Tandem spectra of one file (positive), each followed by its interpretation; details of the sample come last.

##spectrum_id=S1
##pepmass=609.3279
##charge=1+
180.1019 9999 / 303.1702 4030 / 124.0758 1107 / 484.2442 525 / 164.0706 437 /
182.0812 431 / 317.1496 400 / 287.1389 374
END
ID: Likely formula C33H44N4O7 ([M+H]+, ion C33H45N4O7+). RT = 3.7 min.
Structure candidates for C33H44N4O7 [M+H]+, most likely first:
  CCC1=C(C)C(Cc2[nH]c(Cc3[nH]c(CC4NC(=O)C(C)=C4CCO)c(C)c3CCC(=O)O)c(CCC(=O)O)c2C)NC1=O (30%)
  CC=C1C(=O)NC(Cc2[nH]c(Cc3[nH]c(=CC4NC(=O)C(C)C4CC)c(=CO)c3CCC(=O)O)c(CCC(=O)O)c2C)C1C (4%)
  CCC1C(=O)NC(Cc2[nH]c(Cc3[nH]c(C=C4NC(=O)C(C)C4CC)c(C)c3CCC(=O)O)c(CCC(=O)O)c2C)C1=CO (4%)
  other (62%)
Peaks:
  484.2442 C26H34N3O6+
  317.1496 C17H21N2O4+
  303.1702 C17H23N2O3+
  182.0812 C9H12NO3+
  180.1019 C10H14NO2+
  164.0706 C9H10NO2+
  124.0758 C7H10NO+

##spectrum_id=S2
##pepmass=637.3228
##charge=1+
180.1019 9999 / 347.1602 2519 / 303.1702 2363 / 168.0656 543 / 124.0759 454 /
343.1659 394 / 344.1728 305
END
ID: Fragments with one fitting formula: 168.0656 C8H10NO3+. Candidate ion formulas, none certain: C34H45N4O8+ 0.08. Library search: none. RT = 3.7 min

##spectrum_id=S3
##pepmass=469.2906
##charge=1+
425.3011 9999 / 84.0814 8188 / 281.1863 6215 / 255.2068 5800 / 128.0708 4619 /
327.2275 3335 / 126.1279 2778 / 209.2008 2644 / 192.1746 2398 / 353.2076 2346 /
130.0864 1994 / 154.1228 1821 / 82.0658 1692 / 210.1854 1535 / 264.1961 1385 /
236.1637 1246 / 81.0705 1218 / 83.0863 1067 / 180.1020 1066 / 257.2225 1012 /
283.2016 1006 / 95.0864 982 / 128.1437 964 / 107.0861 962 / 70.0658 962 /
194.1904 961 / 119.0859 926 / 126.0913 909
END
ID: Mass differences fit CO2 to 425.3011. Candidate ion formulas, none certain: C24H41N2O7+ 0.62. Assuming C24H41N2O7+: main product ions: 425.3011 C23H41N2O5+, 353.2076 C18H29N2O5+, 327.2275 C17H31N2O4+, 283.2016 C15H27N2O3+, 281.1863 C15H25N2O3+, 264.1961 C16H26NO2+, 257.2225 C14H29N2O2+, 255.2068 C14H27N2O2+, 210.1854 C13H24NO+, 209.2008 C13H25N2+, 194.1904 C13H24N+, 192.1746 C13H22N+, 180.1020 C10H14NO2+, 154.1228 C9H16NO+, 130.0864 C6H12NO2+, 128.1437 C8H18N+, 128.0708 C6H10NO2+, 126.1279 C8H16N+, 126.0913 C7H12NO+, 119.0859 C9H11+, 107.0861 C8H11+, 95.0864 C7H11+, 84.0814 C5H10N+, 83.0863 C6H11+, 82.0658 C5H8N+, 81.0705 C6H9+, 70.0658 C4H8N+. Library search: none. RT = 3.7 min

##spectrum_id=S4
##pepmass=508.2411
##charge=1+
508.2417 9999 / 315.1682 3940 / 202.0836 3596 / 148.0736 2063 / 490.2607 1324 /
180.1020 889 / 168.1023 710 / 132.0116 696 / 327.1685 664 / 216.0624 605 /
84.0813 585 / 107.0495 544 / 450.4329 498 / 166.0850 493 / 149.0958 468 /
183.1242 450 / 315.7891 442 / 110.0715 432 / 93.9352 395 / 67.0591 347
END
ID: Likely formula C26H35N3O6 ([M+Na]+, ion C26H35N3NaO6+). This ion alone may not settle the call. RT = 3.7 min.
Peaks:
  508.2417 C26H35N3NaO6+ precursor
  327.1685 C17H24N2NaO3+
  315.1682 C16H24N2NaO3+
  216.0624 C7H10N3O5+
  202.0836 C10H13NNaO2+
  180.1020 C10H14NO2+
  168.1023 C9H14NO2+
  166.0850 C7H13NNaO2+
  149.0958 C10H13O+
  148.0736 C7H11NNaO+
  110.0715 C5H8N3+
  107.0495 C7H7O+
  84.0813 C5H10N+

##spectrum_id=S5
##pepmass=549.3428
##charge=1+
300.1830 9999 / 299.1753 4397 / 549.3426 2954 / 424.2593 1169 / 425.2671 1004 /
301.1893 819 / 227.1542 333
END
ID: Composition C32H45N4O4+; not identified further. A better scan would help confirm this. RT = 3.7 min.
Peaks:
  549.3426 C32H45N4O4+ precursor
  425.2671 C25H35N3O3+•
  424.2593 C25H34N3O3+
  300.1830 C18H24N2O2+•
  299.1753 C18H23N2O2+

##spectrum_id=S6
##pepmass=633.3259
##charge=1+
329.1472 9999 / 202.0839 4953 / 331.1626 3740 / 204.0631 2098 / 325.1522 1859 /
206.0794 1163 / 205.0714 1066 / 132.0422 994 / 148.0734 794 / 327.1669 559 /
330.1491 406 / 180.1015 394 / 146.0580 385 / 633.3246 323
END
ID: Tentative composition C33H46N4NaO7+. This ion alone may not settle the call. RT = 3.7 min.
Peaks:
  633.3246 C33H46N4NaO7+ precursor
  327.1669 C14H23N4O5+
  206.0794 C9H13NNaO3+
  205.0714 C8H13O6+
  204.0631 C9H11NNaO3+
  202.0839 C10H13NNaO2+
  148.0734 C7H11NNaO+
  132.0422 C6H7NNaO+

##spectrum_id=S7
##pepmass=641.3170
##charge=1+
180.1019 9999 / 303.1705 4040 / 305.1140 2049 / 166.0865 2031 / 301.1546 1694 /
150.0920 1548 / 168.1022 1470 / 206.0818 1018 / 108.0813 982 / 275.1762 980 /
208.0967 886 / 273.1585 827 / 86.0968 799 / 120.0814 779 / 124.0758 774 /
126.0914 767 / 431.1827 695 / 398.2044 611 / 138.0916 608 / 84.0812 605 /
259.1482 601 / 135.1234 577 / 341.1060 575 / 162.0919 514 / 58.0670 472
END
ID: Fragments with one fitting formula: 150.0920 C9H12NO+, 138.0916 C8H12NO+, 126.0914 C7H12NO+, 124.0758 C7H10NO+, 120.0814 C8H10N+, 108.0813 C7H10N+, 86.0968 C5H12N+, 84.0812 C5H10N+. No confident formula. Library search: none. RT = 3.7 min

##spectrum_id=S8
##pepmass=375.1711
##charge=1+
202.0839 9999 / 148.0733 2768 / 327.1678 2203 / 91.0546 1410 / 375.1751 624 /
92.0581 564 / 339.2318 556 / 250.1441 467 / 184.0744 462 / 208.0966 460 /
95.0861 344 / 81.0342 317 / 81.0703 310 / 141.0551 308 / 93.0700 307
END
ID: Mass differences fit CH4S to 327.1678. Fragments with one fitting formula: 91.0546 C7H7+. No confident formula. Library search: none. RT = 3.8 min

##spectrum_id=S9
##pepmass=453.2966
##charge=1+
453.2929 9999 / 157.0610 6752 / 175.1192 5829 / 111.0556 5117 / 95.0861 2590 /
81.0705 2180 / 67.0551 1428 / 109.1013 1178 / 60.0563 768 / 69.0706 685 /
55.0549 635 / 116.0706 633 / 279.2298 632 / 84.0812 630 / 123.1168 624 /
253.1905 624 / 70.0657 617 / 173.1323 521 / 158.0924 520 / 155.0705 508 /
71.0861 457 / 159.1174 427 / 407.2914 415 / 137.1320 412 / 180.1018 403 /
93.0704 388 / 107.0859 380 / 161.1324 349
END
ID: Fragments with one fitting formula: 173.1323 C13H17+, 161.1324 C12H17+, 159.1174 C12H15+, 158.0924 C6H12N3O2+, 157.0610 C6H9N2O3+, 155.0705 C8H11O3+, 123.1168 C9H15+, 116.0706 C5H10NO2+, 111.0556 C5H7N2O+, 109.1013 C8H13+, 107.0859 C8H11+, 95.0861 C7H11+, 93.0704 C7H9+, 84.0812 C5H10N+, 81.0705 C6H9+, 71.0861 C5H11+, 70.0657 C4H8N+, 55.0549 C4H7+. No confident formula. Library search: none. RT = 3.8 min

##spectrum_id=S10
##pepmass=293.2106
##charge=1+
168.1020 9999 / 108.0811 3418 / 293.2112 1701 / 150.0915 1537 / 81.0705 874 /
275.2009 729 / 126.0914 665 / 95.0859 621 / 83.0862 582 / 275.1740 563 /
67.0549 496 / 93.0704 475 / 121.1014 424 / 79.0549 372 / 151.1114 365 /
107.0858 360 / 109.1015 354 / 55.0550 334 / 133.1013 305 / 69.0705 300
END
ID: Composition C18H29O3+; not identified further. Much of the strong signal is not assigned to this ion. RT = 3.8 min

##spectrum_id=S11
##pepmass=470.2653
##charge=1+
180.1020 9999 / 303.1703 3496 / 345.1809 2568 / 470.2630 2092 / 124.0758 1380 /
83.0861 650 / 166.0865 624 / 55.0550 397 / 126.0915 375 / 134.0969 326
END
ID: Likely formula C26H35N3O5 ([M+H]+, ion C26H36N3O5+). RT = 3.8 min.
Peaks:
  470.2630 C26H36N3O5+ precursor
  345.1809 C19H25N2O4+
  303.1703 C17H23N2O3+
  180.1020 C10H14NO2+
  166.0865 C9H12NO2+
  124.0758 C7H10NO+
  83.0861 C6H11+

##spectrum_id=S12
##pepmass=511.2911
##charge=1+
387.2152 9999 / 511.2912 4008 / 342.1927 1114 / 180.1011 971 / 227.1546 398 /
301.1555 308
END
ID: Tentative composition C28H39N4O5+. This ion alone may not settle the call. RT = 3.9 min.
Peaks:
  511.2912 C28H39N4O5+ precursor
  387.2152 C21H29N3O4+•

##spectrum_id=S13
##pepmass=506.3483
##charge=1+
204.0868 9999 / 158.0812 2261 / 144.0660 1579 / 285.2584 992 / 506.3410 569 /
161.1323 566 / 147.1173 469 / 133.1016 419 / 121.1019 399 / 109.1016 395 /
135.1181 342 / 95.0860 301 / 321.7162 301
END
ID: Candidate ion formulas, none certain: C29H48NO6+ 0.74. Assuming C29H48NO6+: fragments: 285.2584 C21H33+, 204.0868 C8H14NO5+, 161.1323 C12H17+, 158.0812 C7H12NO3+, 147.1173 C11H15+, 144.0660 C6H10NO3+, 133.1016 C10H13+. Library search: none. RT = 3.9 min

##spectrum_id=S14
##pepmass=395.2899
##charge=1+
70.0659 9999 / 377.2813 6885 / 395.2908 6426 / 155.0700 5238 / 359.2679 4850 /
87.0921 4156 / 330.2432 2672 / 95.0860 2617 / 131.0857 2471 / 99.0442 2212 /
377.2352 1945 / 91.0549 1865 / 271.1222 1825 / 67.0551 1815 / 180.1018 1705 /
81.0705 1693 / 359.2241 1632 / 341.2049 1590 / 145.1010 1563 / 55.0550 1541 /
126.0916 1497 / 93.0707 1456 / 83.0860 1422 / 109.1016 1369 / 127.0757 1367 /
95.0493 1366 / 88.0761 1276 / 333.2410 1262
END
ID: Tentative composition C22H39N2O4+. RT = 3.9 min.
Peaks:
  395.2908 C22H39N2O4+ precursor
  377.2813 C22H37N2O3+ (H2O lost)
  330.2432 C21H32NO2+ (CH7NO2 lost)
  180.1018 C10H14NO2+
  155.0700 C8H11O3+
  145.1010 C11H13+
  131.0857 C10H11+
  127.0757 C7H11O2+
  126.0916 C7H12NO+
  109.1016 C8H13+
  99.0442 C5H7O2+
  95.0860 C7H11+
  95.0493 C6H7O+
  93.0707 C7H9+
  91.0549 C7H7+
  88.0761 C4H10NO+
  87.0921 C4H11N2+
  83.0860 C6H11+
  81.0705 C6H9+
  70.0659 C4H8N+
  67.0551 C5H7+
  55.0550 C4H7+

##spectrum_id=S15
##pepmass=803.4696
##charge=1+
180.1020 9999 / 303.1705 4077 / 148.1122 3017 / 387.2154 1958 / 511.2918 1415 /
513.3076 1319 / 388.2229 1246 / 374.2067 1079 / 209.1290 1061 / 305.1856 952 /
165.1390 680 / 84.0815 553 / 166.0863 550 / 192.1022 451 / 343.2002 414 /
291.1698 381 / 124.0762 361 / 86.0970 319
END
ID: Fragments with one fitting formula: 165.1390 C10H17N2+, 148.1122 C10H14N+, 84.0815 C5H10N+. No confident formula. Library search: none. RT = 3.9 min

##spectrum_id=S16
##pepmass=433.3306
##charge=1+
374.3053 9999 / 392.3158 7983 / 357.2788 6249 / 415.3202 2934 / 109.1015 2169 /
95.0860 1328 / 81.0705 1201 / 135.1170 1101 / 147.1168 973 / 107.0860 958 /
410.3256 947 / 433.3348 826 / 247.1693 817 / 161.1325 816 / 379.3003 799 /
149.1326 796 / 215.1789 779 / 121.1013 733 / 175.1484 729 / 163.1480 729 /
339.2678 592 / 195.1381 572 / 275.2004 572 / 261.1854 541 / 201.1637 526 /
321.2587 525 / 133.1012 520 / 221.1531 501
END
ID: Tentative composition C27H45O4+. A better scan would help confirm this. Much of the strong signal is not assigned to this ion. RT = 3.9 min

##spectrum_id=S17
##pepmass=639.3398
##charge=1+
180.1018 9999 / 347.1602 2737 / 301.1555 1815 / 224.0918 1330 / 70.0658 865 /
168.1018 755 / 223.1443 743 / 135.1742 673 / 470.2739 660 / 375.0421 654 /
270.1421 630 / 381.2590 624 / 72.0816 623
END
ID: Tentative composition C34H47N4O8+. A better scan would help confirm this. RT = 4.0 min.
Peaks:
  347.1602 C18H23N2O5+
  301.1555 C17H21N2O3+
  224.0918 C11H14NO4+
  223.1443 C12H19N2O2+
  180.1018 C10H14NO2+
  168.1018 C9H14NO2+
  72.0816 C4H10N+
  70.0658 C4H8N+

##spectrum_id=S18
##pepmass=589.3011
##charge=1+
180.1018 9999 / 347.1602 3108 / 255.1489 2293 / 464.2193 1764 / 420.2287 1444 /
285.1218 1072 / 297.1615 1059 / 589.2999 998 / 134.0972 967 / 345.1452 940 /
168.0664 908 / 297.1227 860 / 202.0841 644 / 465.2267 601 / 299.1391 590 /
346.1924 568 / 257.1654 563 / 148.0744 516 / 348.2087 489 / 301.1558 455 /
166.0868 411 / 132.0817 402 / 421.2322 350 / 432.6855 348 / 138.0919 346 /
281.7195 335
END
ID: Tentative composition C33H41N4O6+. RT = 4.0 min.
Structure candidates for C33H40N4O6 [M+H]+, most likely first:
  C=CC1=C(C)C(Cc2[nH]c(Cc3[nH]c(CC4NC(=O)C(C)=C4C=C)c(C)c3CCC(=O)O)c(CCC(=O)O)c2C)NC1=O (25%)
  C=CC1=C(C)C(Cc2[nH]c(Cc3[nH]c(CC4NC(=O)C(C=C)=C4C)c(C)c3CCC(=O)O)c(CCC(=O)O)c2C)NC1=O (in silico) (4%)
  other (71%)
Peaks:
  589.2999 C33H41N4O6+ precursor
  464.2193 C26H30N3O5+
  420.2287 C25H30N3O3+
  347.1602 C18H23N2O5+
  346.1924 C22H24N3O+
  345.1452 C18H21N2O5+
  301.1558 C17H21N2O3+
  299.1391 C17H19N2O3+
  285.1218 C13H19NO6+•
  257.1654 C16H21N2O+
  255.1489 C16H19N2O+
  180.1018 C10H14NO2+
  168.0664 C8H10NO3+
  166.0868 C9H12NO2+
  134.0972 C9H12N+
  132.0817 C9H10N+

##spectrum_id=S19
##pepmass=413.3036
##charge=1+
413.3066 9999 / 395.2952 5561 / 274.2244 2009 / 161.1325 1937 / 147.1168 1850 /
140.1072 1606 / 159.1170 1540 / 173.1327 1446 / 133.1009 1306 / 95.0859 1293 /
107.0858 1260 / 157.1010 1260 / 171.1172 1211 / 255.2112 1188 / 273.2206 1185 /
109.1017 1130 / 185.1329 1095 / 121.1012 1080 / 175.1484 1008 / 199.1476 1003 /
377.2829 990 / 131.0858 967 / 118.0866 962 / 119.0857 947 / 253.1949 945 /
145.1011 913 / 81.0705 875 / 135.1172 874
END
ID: Tentative composition C27H41O3+. A better scan would help confirm this. RT = 4.0 min.
Structure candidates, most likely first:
  CC=C1C(=O)C2(C)C(CCC3(C)C(C(C)CCC(=O)O)CCC32)C2(C)CCC(O)CC12 as [M+H-H2O]+ (4%)
  CC=CC1C(=O)C2C3CCC(C(C)CCC(=O)O)C3(C)CCC2C2(C)CCC(O)CC12 as [M+H-H2O]+ (3%)
  CC(C=CC(=O)O)C1CCC2(C)C3=CCC4C(C)(C)C(=O)CCC4(C)C3CCC12C as [M+H]+ (3%)
  CCC1C(=C=O)C2C3CCC(C(C)CCC(=O)O)C3(C)CCC2C2(C)CCC(O)CC12 as [M+H-H2O]+ (3%)
  other (87%)
Peaks:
  413.3066 C27H41O3+ precursor
  395.2952 C27H39O2+ (H2O lost)
  255.2112 C19H27+
  253.1949 C19H25+
  199.1476 C15H19+
  185.1329 C14H17+
  175.1484 C13H19+
  173.1327 C13H17+
  171.1172 C13H15+
  161.1325 C12H17+
  159.1170 C12H15+
  157.1010 C12H13+
  147.1168 C11H15+
  145.1011 C11H13+
  135.1172 C10H15+
  133.1009 C10H13+
  131.0858 C10H11+
  121.1012 C9H13+
  119.0857 C9H11+
  109.1017 C8H13+
  107.0858 C8H11+
  95.0859 C7H11+
  81.0705 C6H9+

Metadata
Organism: Homo sapiens
Mass spectrometer: Q Exactive
Clinical group: rheumatoid arthritis
Extract: methanol-water (1:1)
Method: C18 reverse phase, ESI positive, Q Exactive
Material: feces
Treatment: anti-inflammatory diet
Time: visit T1
Dataset: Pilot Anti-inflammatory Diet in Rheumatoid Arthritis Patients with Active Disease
